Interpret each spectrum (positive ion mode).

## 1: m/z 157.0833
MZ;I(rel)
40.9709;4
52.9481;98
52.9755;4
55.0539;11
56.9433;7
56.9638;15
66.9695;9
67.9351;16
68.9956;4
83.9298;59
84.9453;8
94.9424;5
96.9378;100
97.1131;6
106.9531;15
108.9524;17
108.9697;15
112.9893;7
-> Reads as inorganic or metal-containing ion.

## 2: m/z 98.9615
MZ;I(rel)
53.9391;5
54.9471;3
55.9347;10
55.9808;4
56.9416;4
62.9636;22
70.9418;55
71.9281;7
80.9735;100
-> Reads as inorganic or metal-containing ion.

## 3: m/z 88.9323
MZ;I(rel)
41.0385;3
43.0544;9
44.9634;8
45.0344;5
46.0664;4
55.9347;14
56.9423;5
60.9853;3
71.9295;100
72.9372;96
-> Reads as inorganic or metal-containing ion.

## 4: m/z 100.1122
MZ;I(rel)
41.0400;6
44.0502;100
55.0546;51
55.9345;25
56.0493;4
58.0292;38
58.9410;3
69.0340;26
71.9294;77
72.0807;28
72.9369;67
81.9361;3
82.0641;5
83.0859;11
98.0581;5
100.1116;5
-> Ion C6H14N+, likely [M+H]+ of C6H13N; structure open.

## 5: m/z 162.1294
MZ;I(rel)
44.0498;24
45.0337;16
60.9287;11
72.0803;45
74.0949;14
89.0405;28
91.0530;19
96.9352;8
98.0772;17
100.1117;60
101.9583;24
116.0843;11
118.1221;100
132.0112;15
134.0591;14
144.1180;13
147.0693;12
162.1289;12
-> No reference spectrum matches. Formula: undetermined. Mass differences fit H2O to 144.1180. Fragments with one fitting formula: 100.1117 C6H14N+, 72.0803 C4H10N+, 44.0498 C2H6N+.

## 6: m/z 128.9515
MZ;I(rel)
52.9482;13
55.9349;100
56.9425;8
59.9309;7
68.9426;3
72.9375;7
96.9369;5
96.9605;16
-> Reads as inorganic or metal-containing ion.

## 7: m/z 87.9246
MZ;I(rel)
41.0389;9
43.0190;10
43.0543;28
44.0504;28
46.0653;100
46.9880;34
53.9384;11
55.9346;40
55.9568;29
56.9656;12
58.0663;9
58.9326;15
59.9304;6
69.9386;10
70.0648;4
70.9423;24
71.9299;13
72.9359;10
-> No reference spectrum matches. Formula: undetermined.

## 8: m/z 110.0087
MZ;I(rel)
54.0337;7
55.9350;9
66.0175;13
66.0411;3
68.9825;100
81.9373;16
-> Reads as inorganic or metal-containing ion.

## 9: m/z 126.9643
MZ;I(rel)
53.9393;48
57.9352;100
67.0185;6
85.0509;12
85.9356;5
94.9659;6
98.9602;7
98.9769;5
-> Reads as inorganic or metal-containing ion.

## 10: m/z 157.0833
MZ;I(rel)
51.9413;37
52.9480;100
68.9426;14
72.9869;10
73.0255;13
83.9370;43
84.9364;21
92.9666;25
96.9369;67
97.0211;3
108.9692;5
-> Reads as inorganic or metal-containing ion.

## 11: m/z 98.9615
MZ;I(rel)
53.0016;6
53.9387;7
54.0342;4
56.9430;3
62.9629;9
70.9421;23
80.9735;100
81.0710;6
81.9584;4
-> Reads as inorganic or metal-containing ion.

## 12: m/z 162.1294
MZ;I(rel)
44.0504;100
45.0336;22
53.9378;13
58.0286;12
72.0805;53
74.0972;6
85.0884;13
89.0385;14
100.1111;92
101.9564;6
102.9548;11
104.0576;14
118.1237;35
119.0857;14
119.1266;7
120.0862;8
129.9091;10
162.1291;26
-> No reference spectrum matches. Formula: undetermined. Fragments with one fitting formula: 119.0857 C9H11+, 100.1111 C6H14N+, 89.0385 C7H5+, 72.0805 C4H10N+, 44.0504 C2H6N+.

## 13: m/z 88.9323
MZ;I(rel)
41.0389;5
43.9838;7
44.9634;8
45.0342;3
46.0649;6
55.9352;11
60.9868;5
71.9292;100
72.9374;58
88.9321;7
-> Reads as inorganic or metal-containing ion.

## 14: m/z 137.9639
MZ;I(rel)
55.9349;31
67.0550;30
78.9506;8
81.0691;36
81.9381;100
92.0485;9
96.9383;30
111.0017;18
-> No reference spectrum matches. Formula: undetermined.

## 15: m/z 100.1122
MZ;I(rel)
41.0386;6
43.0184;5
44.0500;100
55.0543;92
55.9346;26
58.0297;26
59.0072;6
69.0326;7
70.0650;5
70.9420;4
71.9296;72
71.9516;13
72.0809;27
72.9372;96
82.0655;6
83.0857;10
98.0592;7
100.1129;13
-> Ion C6H14N+, likely [M+H]+ of C6H13N; structure open.

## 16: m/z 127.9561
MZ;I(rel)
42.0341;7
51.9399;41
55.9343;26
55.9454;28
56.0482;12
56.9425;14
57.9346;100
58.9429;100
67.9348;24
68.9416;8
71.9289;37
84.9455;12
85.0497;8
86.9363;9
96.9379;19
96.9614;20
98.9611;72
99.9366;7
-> Reads as inorganic or metal-containing ion.

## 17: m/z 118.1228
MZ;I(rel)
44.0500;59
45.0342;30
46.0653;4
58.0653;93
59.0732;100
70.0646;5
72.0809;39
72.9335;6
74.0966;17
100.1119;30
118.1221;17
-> Likely N,N-Diethylethanolamine, CCN(CC)CCO (C6H15NO, [M+H]+).
Candidates for C6H15NO [M+H]+, with the chance of each: 0.80 N,N-Diethylethanolamine, CCN(CC)CCO | 0.20 something else
Fragment ions: 44.0500: C2H6N+ loss of C4H10O | 45.0342: C2H5O+ loss of C4H11N | 46.0653: C2H8N+ loss of C4H8O | 58.0653: C3H8N+ loss of C3H8O | 70.0646: C4H8N+ loss of C2H8O | 72.0809: C4H10N+ loss of C2H6O | 74.0966: C4H12N+ loss of C2H4O | 100.1119: C6H14N+ loss of H2O | 118.1221: C6H16NO+ (precursor)

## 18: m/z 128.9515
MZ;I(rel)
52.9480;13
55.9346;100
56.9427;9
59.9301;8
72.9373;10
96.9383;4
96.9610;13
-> Reads as inorganic or metal-containing ion.

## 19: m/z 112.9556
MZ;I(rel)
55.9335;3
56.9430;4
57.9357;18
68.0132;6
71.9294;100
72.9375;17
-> Reads as inorganic or metal-containing ion.

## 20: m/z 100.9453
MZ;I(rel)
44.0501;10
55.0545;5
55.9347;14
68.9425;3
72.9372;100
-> Reads as inorganic or metal-containing ion.

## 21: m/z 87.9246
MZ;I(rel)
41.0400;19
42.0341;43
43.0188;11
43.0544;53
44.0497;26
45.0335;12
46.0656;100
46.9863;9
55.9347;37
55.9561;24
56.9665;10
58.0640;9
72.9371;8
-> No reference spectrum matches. Formula: undetermined.

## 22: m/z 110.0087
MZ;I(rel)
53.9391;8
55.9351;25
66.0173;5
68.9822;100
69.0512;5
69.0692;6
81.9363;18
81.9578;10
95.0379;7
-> Reads as inorganic or metal-containing ion.

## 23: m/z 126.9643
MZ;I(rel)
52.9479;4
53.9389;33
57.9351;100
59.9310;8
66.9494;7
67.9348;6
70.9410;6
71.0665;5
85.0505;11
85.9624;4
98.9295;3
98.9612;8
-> Reads as inorganic or metal-containing ion.

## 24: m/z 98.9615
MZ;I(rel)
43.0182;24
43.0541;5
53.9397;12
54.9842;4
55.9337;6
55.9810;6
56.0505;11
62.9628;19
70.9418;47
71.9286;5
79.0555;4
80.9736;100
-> Reads as inorganic or metal-containing ion.

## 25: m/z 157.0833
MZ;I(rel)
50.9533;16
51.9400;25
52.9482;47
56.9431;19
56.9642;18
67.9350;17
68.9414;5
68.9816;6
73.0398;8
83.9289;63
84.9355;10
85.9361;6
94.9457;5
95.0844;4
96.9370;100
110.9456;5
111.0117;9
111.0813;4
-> Reads as inorganic or metal-containing ion.

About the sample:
Species: Homo sapiens
Acquired on: 6545 Q-TOF LC/MS
Data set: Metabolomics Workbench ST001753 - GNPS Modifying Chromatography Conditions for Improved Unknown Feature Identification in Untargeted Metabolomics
